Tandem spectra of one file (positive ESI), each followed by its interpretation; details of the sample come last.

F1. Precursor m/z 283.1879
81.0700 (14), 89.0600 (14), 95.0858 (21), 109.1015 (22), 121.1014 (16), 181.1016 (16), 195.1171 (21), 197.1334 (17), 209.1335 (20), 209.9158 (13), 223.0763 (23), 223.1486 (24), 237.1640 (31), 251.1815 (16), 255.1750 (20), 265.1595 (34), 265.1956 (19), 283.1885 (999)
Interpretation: By mass alone: 89.0600 C4H9O2+, 81.0700 C6H9+. Often a marker: 89.0600 (polyethylene glycol unit); isomers are possible. RT 1160 s.

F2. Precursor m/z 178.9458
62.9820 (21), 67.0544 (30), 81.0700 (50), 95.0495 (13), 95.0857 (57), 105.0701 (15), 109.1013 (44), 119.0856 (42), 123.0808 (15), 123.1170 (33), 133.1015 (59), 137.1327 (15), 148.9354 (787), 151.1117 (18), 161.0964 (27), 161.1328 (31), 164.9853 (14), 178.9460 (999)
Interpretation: Neutral losses: CH2O to 148.9354. RT 1159 s.

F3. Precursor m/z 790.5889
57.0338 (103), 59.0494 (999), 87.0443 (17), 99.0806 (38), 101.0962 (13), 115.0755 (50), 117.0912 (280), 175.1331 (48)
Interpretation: Fragment formulas: 117.0912 C6H13O2+, 59.0494 C3H7O+, 57.0338 C3H5O+. Likely CC(O)COC(C)COC(C)COC(C)COC(C)COC(C)COC(C)COC(C)COC(C)COC(C)COC(C)COC(C)COC(C)CO (C39H80O14, [M+NH4]+). Confidence 0.77. RT 1160 s.
Chance of each structure for C39H80O14 [M+NH4]+: CC(O)COC(C)COC(C)COC(C)COC(C)COC(C)COC(C)COC(C)COC(C)COC(C)COC(C)COC(C)COC(C)CO: 0.77; none of these: 0.23

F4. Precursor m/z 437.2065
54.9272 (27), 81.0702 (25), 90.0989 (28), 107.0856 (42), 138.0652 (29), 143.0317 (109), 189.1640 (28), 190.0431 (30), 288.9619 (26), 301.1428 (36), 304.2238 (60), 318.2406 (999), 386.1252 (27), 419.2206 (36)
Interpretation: Ion formula C18H39KO7P+; adduct and structure open. Another ion of the same compound would help confirm this. RT 1160 s.

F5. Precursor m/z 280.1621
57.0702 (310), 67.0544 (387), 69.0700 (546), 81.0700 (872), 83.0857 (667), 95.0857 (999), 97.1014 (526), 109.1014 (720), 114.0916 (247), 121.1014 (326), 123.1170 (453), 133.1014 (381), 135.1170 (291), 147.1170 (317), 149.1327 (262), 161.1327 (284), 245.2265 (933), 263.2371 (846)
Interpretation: By mass alone: 109.1014 C8H13+, 95.0857 C7H11+, 83.0857 C6H11+, 81.0700 C6H9+, 69.0700 C5H9+. RT 1157 s.

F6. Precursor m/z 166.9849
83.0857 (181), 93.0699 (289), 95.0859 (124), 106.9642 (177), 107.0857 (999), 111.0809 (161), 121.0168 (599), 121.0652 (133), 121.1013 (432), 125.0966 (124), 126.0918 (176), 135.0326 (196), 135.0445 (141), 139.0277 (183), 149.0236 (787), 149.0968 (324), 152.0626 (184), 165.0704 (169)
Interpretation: Reads as inorganic or metal-containing ion. A better scan would help confirm this. Confidence 0.78. RT 1155 s.

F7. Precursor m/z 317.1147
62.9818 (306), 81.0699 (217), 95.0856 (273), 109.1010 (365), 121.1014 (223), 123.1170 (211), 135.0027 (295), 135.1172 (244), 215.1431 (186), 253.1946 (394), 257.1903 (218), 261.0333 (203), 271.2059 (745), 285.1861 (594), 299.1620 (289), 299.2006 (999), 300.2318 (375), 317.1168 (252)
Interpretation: Peaks explained: 135.1172 C10H15+, 123.1170 C9H15+, 121.1014 C9H13+, 109.1010 C8H13+, 95.0856 C7H11+, 81.0699 C6H9+. Tentative composition C16H22KO4+. RT 1155 s.

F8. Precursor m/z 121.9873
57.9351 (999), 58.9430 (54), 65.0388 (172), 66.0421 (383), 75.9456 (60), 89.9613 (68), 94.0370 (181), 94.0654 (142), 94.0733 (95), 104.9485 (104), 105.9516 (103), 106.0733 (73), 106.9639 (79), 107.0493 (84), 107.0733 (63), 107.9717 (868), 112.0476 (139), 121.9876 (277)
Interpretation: Reads as inorganic or metal-containing ion. Confidence 0.80. RT 1155 s.

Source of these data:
Instrument: Q Exactive HF
Study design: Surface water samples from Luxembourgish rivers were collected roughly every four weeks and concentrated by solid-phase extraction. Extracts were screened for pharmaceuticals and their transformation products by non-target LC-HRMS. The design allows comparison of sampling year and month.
Setting: river, Luxembourg monitoring
Material: river surface water
Method: LC-HRMS Q Exactive HF, positive mode
Extract: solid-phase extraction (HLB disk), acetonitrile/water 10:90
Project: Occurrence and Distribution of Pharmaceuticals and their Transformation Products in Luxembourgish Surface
